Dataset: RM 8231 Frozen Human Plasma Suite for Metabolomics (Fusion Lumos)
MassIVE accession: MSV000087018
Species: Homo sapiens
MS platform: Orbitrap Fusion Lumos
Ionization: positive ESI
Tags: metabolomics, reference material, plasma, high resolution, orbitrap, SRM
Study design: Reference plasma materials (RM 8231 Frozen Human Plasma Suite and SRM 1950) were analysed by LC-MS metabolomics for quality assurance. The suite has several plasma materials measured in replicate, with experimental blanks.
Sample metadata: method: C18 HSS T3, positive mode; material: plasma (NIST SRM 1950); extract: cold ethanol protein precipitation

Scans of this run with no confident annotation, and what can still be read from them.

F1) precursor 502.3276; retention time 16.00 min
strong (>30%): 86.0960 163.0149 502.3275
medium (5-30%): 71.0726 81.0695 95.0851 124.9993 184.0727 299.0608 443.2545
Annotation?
Likely formula C26H48NO6P ([M+H]+, ion C26H49NO6P+). Class: Glycerophospholipids.
Peak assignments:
502.3275 C26H49NO6P+ precursor
184.0727 C5H15NO4P+
163.0149 C5H8O4P+
124.9993 C2H6O4P+
95.0851 C7H11+
86.0960 C5H12N+
81.0695 C6H9+

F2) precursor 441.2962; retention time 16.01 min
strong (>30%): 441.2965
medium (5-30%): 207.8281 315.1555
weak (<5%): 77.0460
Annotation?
Likely formula C26H42O4 ([M+Na]+, ion C26H42NaO4+). Class: Benzene and substituted derivatives.
Structure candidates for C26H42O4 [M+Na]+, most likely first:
Diisononyl phthalate, CC(C)CCCCCCOC(=O)c1ccccc1C(=O)OCCCCCCC(C)C 0.30
bis(2,5-dimethylheptyl) benzene-1,2-dicarboxylate, CCC(C)CCC(C)COC(=O)c1ccccc1C(=O)OCC(C)CCC(C)CC 0.04
Bis(3,5,5-trimethylhexyl) phthalate, CC(CCOC(=O)c1ccccc1C(=O)OCCC(C)CC(C)(C)C)CC(C)(C)C 0.03
something else 0.63
Peak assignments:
441.2965 C26H42NaO4+ precursor
315.1555 C17H24NaO4+

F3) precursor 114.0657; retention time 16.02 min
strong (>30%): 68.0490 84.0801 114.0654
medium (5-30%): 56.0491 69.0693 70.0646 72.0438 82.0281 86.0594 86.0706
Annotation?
Likely formula C4H7N3O ([M+H]+, ion C4H8N3O+).

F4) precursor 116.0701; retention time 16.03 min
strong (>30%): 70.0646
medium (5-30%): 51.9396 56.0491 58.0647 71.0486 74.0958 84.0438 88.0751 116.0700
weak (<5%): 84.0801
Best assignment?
Tentatively Proline, O=C(O)C1CCCN1 (C5H9NO2, [M+H]+).
Structure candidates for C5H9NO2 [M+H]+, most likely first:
Proline, O=C(O)C1CCCN1 0.69
something else 0.31
Peak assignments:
116.0700 C5H10NO2+ precursor
88.0751 C4H10NO+ (loss of CO)
84.0438 C4H6NO+ (loss of CH4O)
71.0486 C4H7O+ (loss of CH3NO)
70.0646 C4H8N+ (loss of CH2O2)
58.0647 C3H8N+ (loss of C2H2O2)
56.0491 C3H6N+ (loss of C2H4O2)

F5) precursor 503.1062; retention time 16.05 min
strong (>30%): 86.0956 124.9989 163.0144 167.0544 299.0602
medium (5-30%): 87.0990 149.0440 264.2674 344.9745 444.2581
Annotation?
Likely metal adduct ion.

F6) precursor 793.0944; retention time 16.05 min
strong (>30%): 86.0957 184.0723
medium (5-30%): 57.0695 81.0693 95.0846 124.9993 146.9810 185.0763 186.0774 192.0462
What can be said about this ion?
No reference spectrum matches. Formula: undetermined. Fragments with one fitting formula: 95.0846 C7H11+, 86.0957 C5H12N+, 81.0693 C6H9+, 57.0695 C4H9+.

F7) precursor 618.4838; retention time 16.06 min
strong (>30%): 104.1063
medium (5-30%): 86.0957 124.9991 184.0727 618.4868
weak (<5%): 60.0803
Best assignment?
The ion is C34H69NO6P+. Class: Glycerophospholipids.
Peak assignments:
618.4868 C34H69NO6P+ precursor
184.0727 C5H15NO4P+
124.9991 C2H6O4P+
104.1063 C5H14NO+
86.0957 C5H12N+
60.0803 C3H10N+

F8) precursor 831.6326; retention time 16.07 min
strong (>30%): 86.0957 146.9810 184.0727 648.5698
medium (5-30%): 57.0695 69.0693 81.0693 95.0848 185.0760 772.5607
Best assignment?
Best ion formula, uncertain: C47H89N2NaO6P+.
Peak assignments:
146.9810 C2H5NaO4P+
95.0848 C7H11+
86.0957 C5H12N+
81.0693 C6H9+
69.0693 C5H9+
57.0695 C4H9+

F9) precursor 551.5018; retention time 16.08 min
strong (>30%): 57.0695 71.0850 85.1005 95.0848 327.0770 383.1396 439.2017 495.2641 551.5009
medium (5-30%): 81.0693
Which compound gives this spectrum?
Best ion formula, uncertain: C35H67O4+.
Peak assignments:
551.5009 C35H67O4+ precursor
95.0848 C7H11+
85.1005 C6H13+
81.0693 C6H9+
71.0850 C5H11+
57.0695 C4H9+

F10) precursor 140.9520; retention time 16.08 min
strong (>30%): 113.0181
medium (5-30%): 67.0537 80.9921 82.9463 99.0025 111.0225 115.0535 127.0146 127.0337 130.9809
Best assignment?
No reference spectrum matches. Formula: undetermined.

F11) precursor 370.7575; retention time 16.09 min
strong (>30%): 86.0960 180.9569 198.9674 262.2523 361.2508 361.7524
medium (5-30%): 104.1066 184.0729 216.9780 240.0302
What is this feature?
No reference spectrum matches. Formula: undetermined. Fragments with one fitting formula: 104.1066 C5H14NO+, 86.0960 C5H12N+. Often a marker: 104.1066 (choline); isomers are possible.

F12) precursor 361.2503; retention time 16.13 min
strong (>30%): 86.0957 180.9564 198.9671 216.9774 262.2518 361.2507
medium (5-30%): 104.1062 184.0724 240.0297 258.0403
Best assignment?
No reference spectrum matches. Formula: undetermined. Fragments with one fitting formula: 104.1062 C5H14NO+, 86.0957 C5H12N+. Often a marker: 104.1062 (choline); isomers are possible.

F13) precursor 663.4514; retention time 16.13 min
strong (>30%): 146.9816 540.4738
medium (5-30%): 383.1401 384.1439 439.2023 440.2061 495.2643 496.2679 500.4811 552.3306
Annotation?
Best ion formula, uncertain: C42H64O4P+. A better scan would help confirm this.

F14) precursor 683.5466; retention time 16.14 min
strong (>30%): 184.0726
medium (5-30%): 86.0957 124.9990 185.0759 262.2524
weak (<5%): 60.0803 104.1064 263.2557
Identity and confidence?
Likely formula C39H77N2O6P ([M+H-H2O]+, ion C39H76N2O5P+).
Peak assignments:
184.0726 C5H15NO4P+
124.9990 C2H6O4P+
86.0957 C5H12N+

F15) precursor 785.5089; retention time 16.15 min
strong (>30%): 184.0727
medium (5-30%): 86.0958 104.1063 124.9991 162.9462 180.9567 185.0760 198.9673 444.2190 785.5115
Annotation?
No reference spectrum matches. Formula: undetermined. Fragments with one fitting formula: 104.1063 C5H14NO+, 86.0958 C5H12N+.

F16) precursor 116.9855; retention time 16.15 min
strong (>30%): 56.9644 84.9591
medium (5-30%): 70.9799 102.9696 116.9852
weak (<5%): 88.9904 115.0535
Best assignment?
Likely inorganic or metal-containing ion.

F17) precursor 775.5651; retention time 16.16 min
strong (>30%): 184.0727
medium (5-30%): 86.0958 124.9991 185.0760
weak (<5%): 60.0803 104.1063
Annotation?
The ion is C42H81NO9P+. Class: Glycerophospholipids. The selected precursor is its M+1 isotope peak.

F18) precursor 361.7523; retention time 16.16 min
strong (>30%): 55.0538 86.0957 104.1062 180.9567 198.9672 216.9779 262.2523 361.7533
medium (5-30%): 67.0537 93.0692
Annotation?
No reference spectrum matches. Formula: undetermined. Fragments with one fitting formula: 104.1062 C5H14NO+, 93.0692 C7H9+, 86.0957 C5H12N+, 67.0537 C5H7+, 55.0538 C4H7+. Often a marker: 104.1062 (choline); isomers are possible.

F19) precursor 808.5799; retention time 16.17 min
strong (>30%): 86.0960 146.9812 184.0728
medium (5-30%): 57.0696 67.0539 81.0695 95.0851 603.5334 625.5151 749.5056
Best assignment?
Best ion formula, uncertain: C44H84NNaO8P+.
Peak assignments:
749.5056 C41H75NaO8P+ (loss of C3H9N)
625.5151 C41H69O4+
146.9812 C2H5NaO4P+
95.0851 C7H11+
86.0960 C5H12N+
81.0695 C6H9+
67.0539 C5H7+
57.0696 C4H9+

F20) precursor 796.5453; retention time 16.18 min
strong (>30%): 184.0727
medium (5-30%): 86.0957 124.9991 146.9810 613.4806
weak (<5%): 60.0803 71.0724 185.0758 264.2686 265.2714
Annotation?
Likely formula C44H78NO9P ([M+H]+, ion C44H79NO9P+). Class: Glycerophospholipids.
Peak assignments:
184.0727 C5H15NO4P+
124.9991 C2H6O4P+
86.0957 C5H12N+

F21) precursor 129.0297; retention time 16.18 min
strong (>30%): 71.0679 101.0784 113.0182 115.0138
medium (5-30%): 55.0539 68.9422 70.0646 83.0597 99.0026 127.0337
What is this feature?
Likely magnesium adduct ion: MgC6H5N2+.

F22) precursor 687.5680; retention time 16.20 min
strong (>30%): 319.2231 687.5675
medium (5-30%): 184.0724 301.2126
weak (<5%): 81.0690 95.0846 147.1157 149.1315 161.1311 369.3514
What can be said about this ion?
Likely formula C45H76O3 ([M+Na]+, ion C45H76NaO3+). Class: Steroids and steroid derivatives.
Peak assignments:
687.5675 C45H76NaO3+ precursor
319.2231 C18H32NaO3+
301.2126 C18H30NaO2+
147.1157 C11H15+
95.0846 C7H11+

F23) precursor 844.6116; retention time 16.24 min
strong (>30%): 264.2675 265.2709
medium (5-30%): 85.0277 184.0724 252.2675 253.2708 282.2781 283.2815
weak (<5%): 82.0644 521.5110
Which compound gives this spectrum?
A weak lead: Hex2Cer 34:1;O2, C46H87NO13, [M+H-H2O]+. A better scan would help confirm this.
Peak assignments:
282.2781 C18H36NO+
264.2675 C18H34N+
252.2675 C17H34N+
85.0277 C4H5O2+

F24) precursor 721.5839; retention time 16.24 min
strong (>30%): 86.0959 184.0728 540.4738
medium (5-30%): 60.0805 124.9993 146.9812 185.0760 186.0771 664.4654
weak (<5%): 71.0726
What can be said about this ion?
Best ion formula, uncertain: C39H82N2O7P+.
Peak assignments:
540.4738 C36H62NO2+
184.0728 C5H15NO4P+
124.9993 C2H6O4P+
86.0959 C5H12N+
60.0805 C3H10N+

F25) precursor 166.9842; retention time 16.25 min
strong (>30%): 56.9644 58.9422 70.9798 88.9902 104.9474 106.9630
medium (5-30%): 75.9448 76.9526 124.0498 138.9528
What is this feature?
Likely inorganic or metal-containing ion.

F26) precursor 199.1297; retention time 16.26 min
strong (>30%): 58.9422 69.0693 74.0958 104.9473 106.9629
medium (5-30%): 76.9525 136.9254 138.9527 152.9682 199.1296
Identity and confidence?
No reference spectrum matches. Formula: undetermined. Fragments with one fitting formula: 74.0958 C4H12N+.

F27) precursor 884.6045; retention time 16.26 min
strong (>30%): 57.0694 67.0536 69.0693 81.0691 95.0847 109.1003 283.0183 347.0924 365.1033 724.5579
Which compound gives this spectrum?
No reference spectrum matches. Formula: undetermined. Fragments with one fitting formula: 109.1003 C8H13+, 95.0847 C7H11+, 81.0691 C6H9+, 69.0693 C5H9+, 67.0536 C5H7+, 57.0694 C4H9+.

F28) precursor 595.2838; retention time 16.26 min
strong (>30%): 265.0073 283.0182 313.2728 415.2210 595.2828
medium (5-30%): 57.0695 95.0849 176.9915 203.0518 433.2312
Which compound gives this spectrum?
The ion is C25H49NaO12P+.

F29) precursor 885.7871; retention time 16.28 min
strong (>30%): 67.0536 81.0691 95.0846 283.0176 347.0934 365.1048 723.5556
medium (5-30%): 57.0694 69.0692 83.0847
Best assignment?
The ion is C57H105O6+. Class: Glycerolipids.
Peak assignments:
95.0846 C7H11+
83.0847 C6H11+
81.0691 C6H9+
69.0692 C5H9+
67.0536 C5H7+
57.0694 C4H9+

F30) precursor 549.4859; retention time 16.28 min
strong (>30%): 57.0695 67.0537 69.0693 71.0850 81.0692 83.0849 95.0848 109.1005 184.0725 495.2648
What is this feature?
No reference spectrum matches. Formula: undetermined. Fragments with one fitting formula: 109.1005 C8H13+, 95.0848 C7H11+, 83.0849 C6H11+, 81.0692 C6H9+, 71.0850 C5H11+, 69.0693 C5H9+, 67.0537 C5H7+, 57.0695 C4H9+.

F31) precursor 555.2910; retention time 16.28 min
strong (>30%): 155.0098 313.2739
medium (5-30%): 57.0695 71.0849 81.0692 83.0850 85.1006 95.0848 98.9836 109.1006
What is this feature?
A weak lead: LPI 16:0, C25H49O12P, [M+H-H2O]+.
Peak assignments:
155.0098 C3H8O5P+
109.1006 C8H13+
98.9836 H4O4P+
95.0848 C7H11+
85.1006 C6H13+
83.0850 C6H11+
81.0692 C6H9+
71.0849 C5H11+
57.0695 C4H9+

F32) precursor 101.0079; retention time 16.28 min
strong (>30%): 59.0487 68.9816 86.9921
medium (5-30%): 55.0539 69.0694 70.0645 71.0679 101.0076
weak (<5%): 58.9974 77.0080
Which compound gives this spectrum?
Likely magnesium adduct ion: MgC2H5O3+.

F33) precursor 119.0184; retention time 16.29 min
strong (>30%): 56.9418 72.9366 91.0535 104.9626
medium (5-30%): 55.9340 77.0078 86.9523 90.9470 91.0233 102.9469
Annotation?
Likely inorganic or metal-containing ion. A better scan would help confirm this.

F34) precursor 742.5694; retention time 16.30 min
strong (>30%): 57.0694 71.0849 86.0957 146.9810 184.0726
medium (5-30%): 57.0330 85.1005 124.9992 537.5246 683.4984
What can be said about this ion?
Best ion formula, uncertain: C40H82NNaO7P+.
Peak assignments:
537.5246 C38H67N+•
146.9810 C2H5NaO4P+
86.0957 C5H12N+
85.1005 C6H13+
71.0849 C5H11+
57.0694 C4H9+
57.0330 C3H5O+
